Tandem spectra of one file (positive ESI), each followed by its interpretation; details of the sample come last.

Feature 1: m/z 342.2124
74.0971;100,
87.0446;11 C4H7O2+,
89.0602;10 C4H9O2+,
103.0393;15 C4H7O3+,
125.0607;10 C7H9O2+,
189.0907;10,
232.0984;12,
256.1928;9,
260.0932;11,
264.0883;12,
278.1015;28,
306.0991;17,
324.1091;22,
342.2081;34
Result: Best ion formula, uncertain: C14H32NO8+. The call may need more than this one scan. tR 137 s.

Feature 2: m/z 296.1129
74.0969;55 C4H12N+,
190.0859;18 C11H12NO2+,
204.1025;32 C12H14NO2+,
217.9823;51,
232.0621;24,
232.0969;40 C13H14NO3+,
236.0916;21 C12H14NO4+,
250.1084;26 C13H16NO4+,
260.0913;22,
278.0668;31,
278.1030;100 C14H16NO5+,
278.1412;25,
278.1761;20,
296.1129;69 C14H18NO6+ (precursor)
Result: Ion C14H18NO6+, likely [M+H]+ of C14H17NO6; structure open. tR 115 s.
Ranked candidates for C14H17NO6 [M+H]+: CCC=C1C=CC(=O)C(O)C12C(=O)N(C=O)C(C)(O)C2O 15%; O=C(O)CCC(C(=O)O)N1C(=O)C2C3CCC(C3)C2C1=O 7%; other 78%

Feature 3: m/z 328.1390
74.0970;100 C4H12N+,
89.0602;10 C4H9O2+,
99.0442;10 C5H7O2+,
109.0648;8 C7H9O+,
152.0705;9 C8H10NO2+,
175.0758;8 C11H11O2+,
208.1197;8,
220.1024;18,
246.1124;11 C14H16NO3+,
250.1295;18,
264.1235;11 C14H18NO4+,
292.1190;13 C15H18NO5+,
293.1022;8 C15H17O6+,
310.1218;9
Result: Ion C15H22NO7+, likely [M+H]+ of C15H21NO7; structure open. tR 157 s.
Ranked candidates for C15H21NO7 [M+H]+: Sesbanimide A, C=C1COC(O)(C2OCOC(C3CC(=O)NC(=O)C3)C2O)C1C 31%; C=C1CC(C)C(O)(C2OCOC(C3CC(=O)N=C(O)C3)C2O)O1 7%; other 62%

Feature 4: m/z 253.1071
107.0859;41 C8H11+,
109.0647;39 C7H9O+,
119.0857;69 C9H11+,
133.1006;42 C10H13+,
147.0802;65 C10H11O+,
161.0961;66 C11H13O+,
165.0907;47 C10H13O2+,
179.0688;40,
189.0899;64,
193.0832;49,
207.0634;50,
207.0977;61,
207.1341;47,
235.1331;100
Result: The ion is C13H17O5+. tR 154 s.

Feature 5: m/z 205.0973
105.0702;5 C8H9+,
117.0700;4 C9H9+,
121.0650;3 C8H9O+,
131.0858;9 C10H11+,
135.0804;5 C9H11O+,
145.1010;5,
159.0570;5,
159.0790;10,
159.0942;7,
159.1162;5,
163.0751;4 C10H11O2+,
177.0545;3,
177.0898;6,
205.0982;100 C11H13N2O2+ (precursor)
Result: Best ion formula, uncertain: C11H13N2O2+. tR 140 s.

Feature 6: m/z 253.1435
107.0859;8 C8H11+,
119.0857;9 C9H11+,
147.0806;11 C10H11O+,
151.0760;7 C9H11O2+,
161.0965;11 C11H13O+,
165.0909;10 C10H13O2+,
179.1060;7,
180.1153;8 C11H16O2+•,
189.0908;12 C12H13O2+,
193.0845;7,
207.1015;11 C12H15O3+,
207.1362;15,
235.1324;50,
253.1434;100 C14H21O4+ (precursor)
Result: Ion C14H21O4+, likely [M+H]+ of C14H20O4; structure open. tR 159 s.

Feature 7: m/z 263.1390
87.0446;47 C4H7O2+,
120.0812;15 C8H10N+,
143.0857;14 C11H11+,
145.1014;15 C11H13+,
147.0807;14 C10H11O+,
161.0956;17 C11H13O+,
171.0807;12 C12H11O+,
175.0755;16 C11H11O2+,
189.0899;19,
217.0835;20,
231.1129;14 C13H15N2O2+,
245.0878;12,
245.1283;58 C14H17N2O2+,
263.1394;100 C14H19N2O3+ (precursor)
Result: Ion C14H19N2O3+, likely [M+H]+ of C14H18N2O3; structure open. tR 142 s.

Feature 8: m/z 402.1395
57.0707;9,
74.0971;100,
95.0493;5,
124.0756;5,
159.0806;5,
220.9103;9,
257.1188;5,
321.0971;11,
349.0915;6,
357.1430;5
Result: Candidate ion formulas, none certain: C17H24NO10+ (67% of fragment height). Assuming C17H24NO10+: fragments: 321.0971 C16H17O7+, 257.1188 C16H17O3+, 159.0806 C11H11O+, 95.0493 C6H7O+, 57.0707 C4H9+. tR 123 s.

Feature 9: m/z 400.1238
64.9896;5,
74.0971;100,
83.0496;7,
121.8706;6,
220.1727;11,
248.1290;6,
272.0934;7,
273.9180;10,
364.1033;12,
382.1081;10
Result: Precursor loses 2 H2O to 364.1033. Candidate ion formulas, none certain: C17H22NO10+ (52% of fragment height). Assuming C17H22NO10+: assigned ions: 364.1033 C17H18NO8+, 272.0934 C15H14NO4+, 248.1290 C14H18NO3+, 83.0496 C5H7O+. tR 109 s.

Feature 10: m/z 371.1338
74.0971;100,
159.0813;15 C11H11O+,
171.0811;11 C12H11O+,
173.0957;12 C12H13O+,
175.0760;16 C11H11O2+,
189.0913;15 C12H13O2+,
201.0920;12 C13H13O2+,
218.0057;17 C7H6O8+•,
218.0314;11,
243.1026;13 C15H15O3+,
261.0770;11 C14H13O5+,
289.0711;14 C15H13O6+,
289.1081;16 C16H17O5+,
354.1259;13
Result: Best ion formula, uncertain: C17H23O9+. tR 133 s.

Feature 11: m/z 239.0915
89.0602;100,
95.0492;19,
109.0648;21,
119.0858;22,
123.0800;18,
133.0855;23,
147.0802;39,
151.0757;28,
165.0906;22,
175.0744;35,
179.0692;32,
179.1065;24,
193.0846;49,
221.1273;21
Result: Precursor loses C2H2O3 to 165.0906. Small ions: 151.0757 C9H11O2+, 119.0858 C9H11+, 109.0648 C7H9O+, 95.0492 C6H7O+, 89.0602 C4H9O2+. Possible markers: 89.0602 (polyethylene glycol unit). tR 131 s.

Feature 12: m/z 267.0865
117.0550;84 C5H9O3+,
119.0854;52 C9H11+,
133.0651;52 C9H9O+,
147.0804;75 C10H11O+,
161.0596;62 C10H9O2+,
161.0963;61 C11H13O+,
175.0753;97 C11H11O2+,
177.0905;49 C11H13O2+,
203.0691;83,
203.1035;51,
221.0779;81,
222.1122;55,
249.0815;52,
249.1231;100
Result: The ion is C13H15O6+. tR 151 s.

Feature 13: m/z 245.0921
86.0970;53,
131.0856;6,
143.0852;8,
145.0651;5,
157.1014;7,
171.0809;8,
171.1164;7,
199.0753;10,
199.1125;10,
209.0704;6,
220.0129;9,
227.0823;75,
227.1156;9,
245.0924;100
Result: Best ion formula, uncertain: C13H13N2O3+. tR 124 s.

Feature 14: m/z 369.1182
74.0970;38,
83.0500;11 C5H7O+,
111.0443;100 C6H7O2+,
149.0609;10 C9H9O2+,
164.0718;10,
187.0764;11 C12H11O2+,
201.0908;11 C13H13O2+,
217.0875;12,
245.0814;9 C14H13O4+,
251.0267;11,
259.0960;9,
305.1112;16,
333.1026;14,
351.1153;22
Result: Best ion formula, uncertain: C17H21O9+. tR 120 s.

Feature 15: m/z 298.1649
67.0549;29 C5H7+,
74.0243;100 C2H4NO2+,
74.0971;28 C4H12N+,
94.0657;44 C6H8N+,
105.0701;32 C8H9+,
109.1015;57 C8H13+,
119.0859;47 C9H11+,
147.1165;30 C11H15+,
178.0861;99 C10H12NO2+,
207.1377;29 C13H19O2+,
224.0921;98 C11H14NO4+,
234.1485;49 C14H20NO2+,
239.0810;47,
280.1544;66 C15H22NO4+
Result: Ion C15H24NO5+, likely [M+H]+ of C15H23NO5; structure open. tR 148 s.
Ranked candidates for C15H23NO5 [M+H]+: CC(=CCC=C(C)C1CNC(C(=O)O)C1CC(=O)O)CO 6%; other 94%

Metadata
Source given for the study: environmental samples
MS platform: Q Exactive HF
Preparation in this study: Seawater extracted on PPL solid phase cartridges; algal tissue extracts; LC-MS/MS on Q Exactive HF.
Material: seawater dissolved organic matter
Water position: Benthos
Extract: PPL solid phase extraction
Setting: kelp forest site 2
Data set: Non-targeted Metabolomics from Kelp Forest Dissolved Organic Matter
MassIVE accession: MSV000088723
